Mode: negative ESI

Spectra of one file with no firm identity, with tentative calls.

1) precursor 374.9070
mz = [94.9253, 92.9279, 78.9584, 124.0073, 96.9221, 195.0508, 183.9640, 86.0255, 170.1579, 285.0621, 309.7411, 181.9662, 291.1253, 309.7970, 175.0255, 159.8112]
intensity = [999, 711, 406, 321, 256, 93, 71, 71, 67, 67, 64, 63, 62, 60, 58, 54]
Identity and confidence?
Likely inorganic or metal-containing ion.

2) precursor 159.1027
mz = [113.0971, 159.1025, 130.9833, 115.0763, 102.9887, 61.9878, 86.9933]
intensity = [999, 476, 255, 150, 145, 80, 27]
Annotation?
Tentative composition C8H15O3-.
Peak formulas, by exact mass: 159.1025 = C8H15O3- (precursor); 115.0763 = C6H11O2- loss of C2H4O; 113.0971 = C7H13O- loss of CH2O2

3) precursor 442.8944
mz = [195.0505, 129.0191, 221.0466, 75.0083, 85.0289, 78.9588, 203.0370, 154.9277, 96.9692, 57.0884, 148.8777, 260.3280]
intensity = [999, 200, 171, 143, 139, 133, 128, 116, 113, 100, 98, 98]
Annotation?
By mass alone: 129.0191 C5H5O4-, 75.0083 C2H3O3-.

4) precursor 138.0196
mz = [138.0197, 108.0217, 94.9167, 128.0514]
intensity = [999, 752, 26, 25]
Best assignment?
Likely formula C6H5NO3 ([M-H]-, ion C6H4NO3-).

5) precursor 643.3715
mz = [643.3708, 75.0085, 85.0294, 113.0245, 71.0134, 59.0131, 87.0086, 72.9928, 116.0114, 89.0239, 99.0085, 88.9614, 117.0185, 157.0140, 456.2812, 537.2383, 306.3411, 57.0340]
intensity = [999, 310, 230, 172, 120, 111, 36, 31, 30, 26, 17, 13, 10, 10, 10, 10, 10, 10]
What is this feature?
Ranked ion formulas (unconfirmed): C33H55O12- (69% of fragment height); C34H51N4O8- (69% of fragment height). By mass alone: 113.0245 C5H5O3-, 99.0085 C4H3O3-, 89.0239 C3H5O3-, 87.0086 C3H3O3-, 85.0294 C4H5O2-, 75.0085 C2H3O3-, 72.9928 C2HO3-, 71.0134 C3H3O2-.

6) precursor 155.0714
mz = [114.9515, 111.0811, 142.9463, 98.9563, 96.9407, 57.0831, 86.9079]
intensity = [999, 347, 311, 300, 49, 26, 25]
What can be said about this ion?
Tentative composition C8H11O3-. Some main peaks are unassigned, so the spectrum may be mixed.

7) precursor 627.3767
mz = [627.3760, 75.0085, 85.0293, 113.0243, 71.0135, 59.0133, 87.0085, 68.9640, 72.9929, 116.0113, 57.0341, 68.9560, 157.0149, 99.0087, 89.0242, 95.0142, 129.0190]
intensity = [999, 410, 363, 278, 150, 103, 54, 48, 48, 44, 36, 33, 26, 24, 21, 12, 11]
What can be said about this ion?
Likely formula C33H56O11 ([M-H]-, ion C33H55O11-). Likely class: Steroids and steroid derivatives.
Peak formulas, by exact mass: 627.3760 = C33H55O11- (precursor); 157.0149 = C6H5O5-; 113.0243 = C5H5O3-; 99.0087 = C4H3O3-; 89.0242 = C3H5O3-; 87.0085 = C3H3O3-; 85.0293 = C4H5O2-; 75.0085 = C2H3O3-; 72.9929 = C2HO3-; 71.0135 = C3H3O2-; 59.0133 = C2H3O2-; 57.0341 = C3H5O-

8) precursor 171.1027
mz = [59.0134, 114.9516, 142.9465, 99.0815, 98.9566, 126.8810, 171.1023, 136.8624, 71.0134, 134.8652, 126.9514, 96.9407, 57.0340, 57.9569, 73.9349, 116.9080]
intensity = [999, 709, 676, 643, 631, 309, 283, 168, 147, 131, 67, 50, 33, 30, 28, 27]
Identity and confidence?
Tentative composition C9H15O3-. The call may need more than this one scan.

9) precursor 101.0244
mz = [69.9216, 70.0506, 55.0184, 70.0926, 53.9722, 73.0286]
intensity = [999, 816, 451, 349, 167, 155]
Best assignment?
The ion is C4H5O3-.

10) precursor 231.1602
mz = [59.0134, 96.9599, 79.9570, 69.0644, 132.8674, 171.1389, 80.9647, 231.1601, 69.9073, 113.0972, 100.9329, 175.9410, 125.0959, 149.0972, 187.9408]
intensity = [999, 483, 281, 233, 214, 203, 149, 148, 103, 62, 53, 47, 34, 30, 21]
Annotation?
The ion is C12H23O4-.

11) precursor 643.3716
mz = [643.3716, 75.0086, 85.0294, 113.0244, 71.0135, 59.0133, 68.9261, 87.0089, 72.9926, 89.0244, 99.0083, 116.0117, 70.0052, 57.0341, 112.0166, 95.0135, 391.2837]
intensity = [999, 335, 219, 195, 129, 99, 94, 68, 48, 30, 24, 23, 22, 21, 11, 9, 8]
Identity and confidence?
Ranked ion formulas (unconfirmed): C33H55O12- (79% of fragment height). By mass alone: 113.0244 C5H5O3-, 99.0083 C4H3O3-, 89.0244 C3H5O3-, 87.0089 C3H3O3-, 85.0294 C4H5O2-, 75.0086 C2H3O3-, 72.9926 C2HO3-, 71.0135 C3H3O2-, 57.0341 C3H5O-.

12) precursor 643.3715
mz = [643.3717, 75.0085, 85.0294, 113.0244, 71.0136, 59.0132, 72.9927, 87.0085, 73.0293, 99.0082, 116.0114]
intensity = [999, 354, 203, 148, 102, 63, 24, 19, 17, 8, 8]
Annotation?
Ranked ion formulas (unconfirmed): C33H55O12- (73% of fragment height); C34H51N4O8- (73% of fragment height). By mass alone: 113.0244 C5H5O3-, 87.0085 C3H3O3-, 85.0294 C4H5O2-, 75.0085 C2H3O3-, 72.9927 C2HO3-, 71.0136 C3H3O2-.

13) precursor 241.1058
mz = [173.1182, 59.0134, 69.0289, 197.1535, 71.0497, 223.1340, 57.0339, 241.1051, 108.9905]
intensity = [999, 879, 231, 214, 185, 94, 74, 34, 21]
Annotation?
By mass alone: 173.1182 C9H17O3-, 71.0497 C4H7O-, 59.0134 C2H3O2-.

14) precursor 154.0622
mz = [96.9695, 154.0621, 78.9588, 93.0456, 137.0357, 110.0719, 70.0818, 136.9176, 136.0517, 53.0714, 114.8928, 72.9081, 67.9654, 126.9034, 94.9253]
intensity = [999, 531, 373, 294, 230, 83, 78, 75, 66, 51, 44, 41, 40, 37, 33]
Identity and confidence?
The ion is C6H8N3O2-. Some main peaks are unassigned, so the spectrum may be mixed.

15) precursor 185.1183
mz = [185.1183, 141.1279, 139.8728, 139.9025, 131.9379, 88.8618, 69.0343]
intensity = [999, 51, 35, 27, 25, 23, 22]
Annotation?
The ion is C10H17O3-.

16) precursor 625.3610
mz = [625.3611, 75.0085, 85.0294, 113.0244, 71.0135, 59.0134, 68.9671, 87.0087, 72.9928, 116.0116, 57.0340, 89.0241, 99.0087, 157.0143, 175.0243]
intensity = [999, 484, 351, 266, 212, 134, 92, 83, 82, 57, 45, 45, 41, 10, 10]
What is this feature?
Ranked ion formulas (unconfirmed): C34H49N4O7- (86% of fragment height); C33H53O11- (83% of fragment height). By mass alone: 113.0244 C5H5O3-, 99.0087 C4H3O3-, 89.0241 C3H5O3-, 87.0087 C3H3O3-, 85.0294 C4H5O2-, 75.0085 C2H3O3-, 72.9928 C2HO3-, 71.0135 C3H3O2-, 59.0134 C2H3O2-.

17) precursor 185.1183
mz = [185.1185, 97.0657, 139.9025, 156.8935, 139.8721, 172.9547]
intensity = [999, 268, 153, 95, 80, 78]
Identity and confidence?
The ion is C10H17O3-.

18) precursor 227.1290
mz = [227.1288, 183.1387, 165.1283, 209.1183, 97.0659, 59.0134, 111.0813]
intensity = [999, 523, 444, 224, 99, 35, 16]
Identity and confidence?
A weak lead: FA 12:2;O2, C12H20O4, [M-H]-.
Peak formulas, by exact mass: 227.1288 = C12H19O4- (precursor); 209.1183 = C12H17O3- loss of H2O; 183.1387 = C11H19O2- loss of CO2; 165.1283 = C11H17O- loss of CH2O3; 97.0659 = C6H9O-; 59.0134 = C2H3O2-

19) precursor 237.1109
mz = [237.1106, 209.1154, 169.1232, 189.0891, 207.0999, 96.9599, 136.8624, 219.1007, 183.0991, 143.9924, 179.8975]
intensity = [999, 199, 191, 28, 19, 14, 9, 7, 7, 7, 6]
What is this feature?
Losses from the precursor: CO to 209.1154. By mass alone: 169.1232 C10H17O2-.

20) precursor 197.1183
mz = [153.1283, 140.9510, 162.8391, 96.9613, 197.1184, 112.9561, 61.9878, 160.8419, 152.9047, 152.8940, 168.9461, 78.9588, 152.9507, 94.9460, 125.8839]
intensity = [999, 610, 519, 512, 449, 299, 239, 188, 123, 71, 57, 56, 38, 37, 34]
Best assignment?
The ion is C11H17O3-. Some main peaks are unassigned, so the spectrum may be mixed.

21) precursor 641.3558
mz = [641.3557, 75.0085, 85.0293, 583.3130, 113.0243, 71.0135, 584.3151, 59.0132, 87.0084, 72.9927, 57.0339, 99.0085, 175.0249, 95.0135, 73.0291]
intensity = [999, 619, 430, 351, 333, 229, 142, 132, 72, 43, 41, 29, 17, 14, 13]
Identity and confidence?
Ranked ion formulas (unconfirmed): C33H53O12- (80% of fragment height); C34H49N4O8- (80% of fragment height). By mass alone: 113.0243 C5H5O3-, 87.0084 C3H3O3-, 85.0293 C4H5O2-, 75.0085 C2H3O3-, 72.9927 C2HO3-, 71.0135 C3H3O2-.

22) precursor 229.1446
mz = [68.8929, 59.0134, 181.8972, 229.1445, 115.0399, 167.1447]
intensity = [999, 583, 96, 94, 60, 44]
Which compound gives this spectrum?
The ion is C12H21O4-. Some main peaks are unassigned, so the spectrum may be mixed.

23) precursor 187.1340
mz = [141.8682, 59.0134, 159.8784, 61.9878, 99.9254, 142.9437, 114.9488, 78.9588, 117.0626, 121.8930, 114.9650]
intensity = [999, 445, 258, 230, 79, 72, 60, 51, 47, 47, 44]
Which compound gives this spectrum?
The ion is C10H19O3-. Some main peaks are unassigned, so the spectrum may be mixed.

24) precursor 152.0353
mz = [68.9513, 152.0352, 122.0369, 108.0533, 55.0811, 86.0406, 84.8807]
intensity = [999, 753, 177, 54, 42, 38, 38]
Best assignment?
Likely formula C7H7NO3 ([M-H]-, ion C7H6NO3-). Some main peaks are unassigned, so the spectrum may be mixed.

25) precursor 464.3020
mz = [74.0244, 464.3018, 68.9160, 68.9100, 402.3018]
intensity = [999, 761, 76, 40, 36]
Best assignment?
Tentatively glycocholic acid, CC(CCC(=O)NCC(=O)O)C1CCC2C3C(O)CC4CC(O)CCC4(C)C3CC(O)C12C (C26H43NO6, [M-H]-).
Structure candidates for C26H43NO6 [M-H]-, most likely first: glycocholic acid, CC(CCC(=O)NCC(=O)O)C1CCC2C3C(O)CC4CC(O)CCC4(C)C3CC(O)C12C 0.52; glycohyocholic acid, CC(CCC(=O)NCC(=O)O)C1CCC2C3C(O)C(O)C4CC(O)CCC4(C)C3CCC12C 0.08; CC(CCC(=O)NCC(=O)O)C1CCC2C3CC(O)C4CC(O)CCC4(C)C3CC(O)C12C 0.05; CC(CCC(=O)NCC(=O)O)C1CCC2C3(O)CCC4CC(O)CCC4(C)C3CC(O)C12C 0.05; other 0.30
Peak formulas, by exact mass: 464.3018 = C26H42NO6- (precursor); 74.0244 = C2H4NO2-
